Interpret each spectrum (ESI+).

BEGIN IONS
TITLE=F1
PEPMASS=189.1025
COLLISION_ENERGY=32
84.960 3
108.044 1 C6H6NO+ loss of C5H7N
120.081 1 C8H10N+ loss of C3H3NO
124.928 2
134.060 1 C8H8NO+ loss of C3H5N
142.939 2
148.076 6 C9H10NO+ loss of C2H3N
161.108 11 C10H13N2+ loss of CO
172.076 2 C11H10NO+ loss of NH3
189.102 100 precursor
END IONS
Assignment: Ion formula probably C11H13N2O+. Estimated probability 0.76. The spectrum may be mixed. tR 9.7 min.

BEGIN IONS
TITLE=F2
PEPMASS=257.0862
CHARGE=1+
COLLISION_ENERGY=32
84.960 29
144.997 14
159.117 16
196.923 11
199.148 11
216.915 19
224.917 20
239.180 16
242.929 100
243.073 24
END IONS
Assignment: No formula scored well. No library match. The spectrum may be mixed. tR 9.7 min.

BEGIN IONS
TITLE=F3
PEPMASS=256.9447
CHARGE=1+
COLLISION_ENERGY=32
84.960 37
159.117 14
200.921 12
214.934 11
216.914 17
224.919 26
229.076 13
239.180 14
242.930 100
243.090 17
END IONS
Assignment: Reads as inorganic or metal-containing ion. Estimated probability 0.80. The spectrum may be mixed. tR 9.8 min.

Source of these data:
Source: Homo sapiens
Instrument: Thermo Q Exactive HF-X Orbitrap
Study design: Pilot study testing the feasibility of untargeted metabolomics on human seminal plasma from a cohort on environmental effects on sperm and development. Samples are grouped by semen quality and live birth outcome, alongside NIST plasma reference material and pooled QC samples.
Material: NIST SRM 1950 blood plasma
Run type: standard
This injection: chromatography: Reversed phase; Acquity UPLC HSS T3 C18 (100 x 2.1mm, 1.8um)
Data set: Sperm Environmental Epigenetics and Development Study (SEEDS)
